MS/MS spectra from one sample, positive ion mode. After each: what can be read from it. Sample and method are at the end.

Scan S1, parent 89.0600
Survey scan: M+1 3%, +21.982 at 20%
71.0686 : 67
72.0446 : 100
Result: Tentative composition C4H9O2+. May be an in-source fragment. Retention time: 0.1 min. Collision energy 40.

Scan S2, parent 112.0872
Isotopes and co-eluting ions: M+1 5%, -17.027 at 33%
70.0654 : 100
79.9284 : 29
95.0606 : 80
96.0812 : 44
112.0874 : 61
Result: Likely formula C5H9N3 ([M+H]+, ion C5H10N3+). Estimated probability 0.78. Retention time: 0.1 min. Collision energy 40.
Structure candidates for C5H9N3 [M+H]+, most likely first: Betazole, NCCc1ccn[nH]1: 11%; other: 89%
Assigned peaks: m/z 112.0874 C5H10N3+ precursor; m/z 95.0606 C5H7N2+ (loss of NH3); m/z 70.0654 C4H8N+ (loss of CH2N2)

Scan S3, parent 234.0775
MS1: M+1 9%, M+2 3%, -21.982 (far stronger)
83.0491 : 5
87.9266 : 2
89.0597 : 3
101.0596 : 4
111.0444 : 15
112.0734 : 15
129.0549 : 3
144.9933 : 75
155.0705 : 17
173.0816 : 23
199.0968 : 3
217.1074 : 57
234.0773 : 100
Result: Likely formula C7H17NO4S ([M+Na]+, ion C7H17NNaO4S+). Likely class: Organic sulfonic acids and derivatives. Estimated probability 0.75. Retention time: 0.0 min. Collision energy 40.
Structure candidates for C7H17NO4S [M+Na]+, most likely first: C[N+](C)(CCO)CCCS(=O)(=O)[O-]: 35%; other: 65%
Assigned peaks: m/z 234.0773 C7H17NNaO4S+ precursor; m/z 144.9933 C3H6NaO3S+ (loss of C4H11NO); m/z 112.0734 C4H11NNaO+; m/z 111.0444 C6H7O2+; m/z 101.0596 C5H9O2+; m/z 89.0597 C4H9O2+; m/z 83.0491 C5H7O+

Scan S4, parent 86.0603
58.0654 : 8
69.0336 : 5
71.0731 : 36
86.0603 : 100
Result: Likely formula C4H7NO ([M+H]+, ion C4H8NO+). Retention time: 0.1 min. Collision energy 40.

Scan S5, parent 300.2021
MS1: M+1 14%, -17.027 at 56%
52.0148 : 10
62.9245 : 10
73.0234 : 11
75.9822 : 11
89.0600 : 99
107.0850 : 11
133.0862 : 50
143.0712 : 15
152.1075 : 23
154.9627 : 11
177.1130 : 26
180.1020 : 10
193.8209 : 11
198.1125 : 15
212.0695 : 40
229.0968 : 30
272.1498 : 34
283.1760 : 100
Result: Tentative composition C12H30NO7+. This ion alone may not settle the call. Estimated probability 0.89. Retention time: 0.1 min. Collision energy 40.
Assigned peaks: m/z 283.1760 C12H27O7+ (loss of NH3); m/z 198.1125 C10H16NO3+; m/z 152.1075 C9H14NO+; m/z 143.0712 C7H11O3+; m/z 133.0862 C6H13O3+; m/z 107.0850 C8H11+; m/z 89.0600 C4H9O2+

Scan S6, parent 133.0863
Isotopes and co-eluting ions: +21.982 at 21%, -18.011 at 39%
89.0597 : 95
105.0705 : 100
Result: Tentative composition C6H13O3+. May be an in-source fragment. Retention time: 0.1 min. Collision energy 40.

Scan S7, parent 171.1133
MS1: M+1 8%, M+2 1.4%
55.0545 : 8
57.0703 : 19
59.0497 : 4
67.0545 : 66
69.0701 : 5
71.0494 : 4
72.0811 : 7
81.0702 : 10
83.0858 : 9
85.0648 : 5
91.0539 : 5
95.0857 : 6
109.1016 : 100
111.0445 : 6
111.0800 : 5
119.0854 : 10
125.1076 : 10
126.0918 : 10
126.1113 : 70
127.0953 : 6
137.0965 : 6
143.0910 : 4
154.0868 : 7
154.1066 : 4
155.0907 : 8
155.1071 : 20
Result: Ion formula C8H15N2O2+; adduct and structure open. Retention time: 0.1 min. Collision energy 40.

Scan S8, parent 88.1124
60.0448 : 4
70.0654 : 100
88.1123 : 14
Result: Tentative composition C5H14N+. The spectrum may be mixed. Retention time: 0.1 min. Collision energy 40.

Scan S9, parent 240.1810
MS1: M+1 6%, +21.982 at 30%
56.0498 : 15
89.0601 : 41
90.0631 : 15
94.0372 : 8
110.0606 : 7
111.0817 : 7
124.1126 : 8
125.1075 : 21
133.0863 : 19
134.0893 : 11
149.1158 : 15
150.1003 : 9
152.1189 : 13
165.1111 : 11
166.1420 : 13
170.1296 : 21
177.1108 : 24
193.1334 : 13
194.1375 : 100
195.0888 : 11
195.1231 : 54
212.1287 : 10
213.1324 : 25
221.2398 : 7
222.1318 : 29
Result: Tentative composition C10H26NO5+. The call may need more than this one scan. Retention time: 0.1 min. Collision energy 40.

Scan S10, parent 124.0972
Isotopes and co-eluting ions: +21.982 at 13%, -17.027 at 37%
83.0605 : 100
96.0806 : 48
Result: Tentative composition C4H14NO3+. This ion alone may not settle the call. Retention time: 0.1 min. Collision energy 40.

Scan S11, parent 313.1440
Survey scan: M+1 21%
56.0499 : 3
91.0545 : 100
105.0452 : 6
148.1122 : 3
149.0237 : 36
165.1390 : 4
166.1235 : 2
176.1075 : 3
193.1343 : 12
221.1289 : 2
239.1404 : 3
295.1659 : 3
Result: By mass alone: 105.0452 C6H5N2+, 91.0545 C7H7+. Formula: undetermined. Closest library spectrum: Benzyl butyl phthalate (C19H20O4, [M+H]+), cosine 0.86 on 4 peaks; too weak to name it. Retention time: 0.0 min. Collision energy 40.

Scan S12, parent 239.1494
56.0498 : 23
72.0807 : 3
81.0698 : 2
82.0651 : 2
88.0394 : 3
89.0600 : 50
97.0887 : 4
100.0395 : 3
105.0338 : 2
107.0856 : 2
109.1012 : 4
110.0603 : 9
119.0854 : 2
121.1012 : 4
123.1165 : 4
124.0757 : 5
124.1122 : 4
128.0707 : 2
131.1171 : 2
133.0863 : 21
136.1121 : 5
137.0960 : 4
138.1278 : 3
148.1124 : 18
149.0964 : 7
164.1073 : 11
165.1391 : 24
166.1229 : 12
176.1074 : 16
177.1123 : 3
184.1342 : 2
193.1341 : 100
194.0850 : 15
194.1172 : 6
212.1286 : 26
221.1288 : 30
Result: Tentative composition C10H23O6+. Much of the strong signal is not assigned to this ion. The spectrum may be mixed. Retention time: 0.0 min. Collision energy 40.

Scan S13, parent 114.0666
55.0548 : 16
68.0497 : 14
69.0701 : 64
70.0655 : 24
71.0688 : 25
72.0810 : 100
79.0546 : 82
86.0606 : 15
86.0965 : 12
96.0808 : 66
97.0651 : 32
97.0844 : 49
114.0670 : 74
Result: Tentative composition C4H8N3O+. The spectrum may be mixed. Retention time: 0.1 min. Collision energy 40.

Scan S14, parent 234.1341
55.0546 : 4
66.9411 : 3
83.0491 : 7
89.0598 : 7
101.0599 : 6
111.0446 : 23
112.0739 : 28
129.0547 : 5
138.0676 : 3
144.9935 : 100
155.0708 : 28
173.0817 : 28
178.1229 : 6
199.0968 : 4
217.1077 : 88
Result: Ion formula C10H20NO5+; adduct and structure open. Estimated probability 1.00. The spectrum may be mixed. Retention time: 0.0 min. Collision energy 40.
Assigned peaks: m/z 217.1077 C10H17O5+ (loss of NH3); m/z 199.0968 C10H15O4+ (loss of H2O + NH3); m/z 173.0817 C8H13O4+ (loss of C2H7NO); m/z 155.0708 C8H11O3+ (loss of C2H9NO2); m/z 129.0547 C6H9O3+; m/z 111.0446 C6H7O2+; m/z 101.0599 C5H9O2+; m/z 89.0598 C4H9O2+; m/z 83.0491 C5H7O+

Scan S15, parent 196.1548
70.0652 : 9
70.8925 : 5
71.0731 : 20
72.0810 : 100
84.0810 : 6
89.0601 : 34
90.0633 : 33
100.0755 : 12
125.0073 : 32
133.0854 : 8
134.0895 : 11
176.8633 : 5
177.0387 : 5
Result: Tentative composition C8H22NO4+. The call may need more than this one scan. Estimated probability 0.78. The spectrum may be mixed. Retention time: 0.1 min. Collision energy 40.
Assigned peaks: m/z 133.0854 C6H13O3+ (loss of C2H9NO); m/z 89.0601 C4H9O2+

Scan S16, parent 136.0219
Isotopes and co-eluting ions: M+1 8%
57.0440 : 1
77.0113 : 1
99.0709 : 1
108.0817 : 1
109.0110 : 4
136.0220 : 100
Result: Ion formula C7H6NS+; adduct and structure open. Retention time: 0.1 min. Collision energy 40.

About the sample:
Instrument: Thermo Q Exactive HF-X Orbitrap
Run type: pooled QC
Method: positive ion data-dependent MS/MS
Run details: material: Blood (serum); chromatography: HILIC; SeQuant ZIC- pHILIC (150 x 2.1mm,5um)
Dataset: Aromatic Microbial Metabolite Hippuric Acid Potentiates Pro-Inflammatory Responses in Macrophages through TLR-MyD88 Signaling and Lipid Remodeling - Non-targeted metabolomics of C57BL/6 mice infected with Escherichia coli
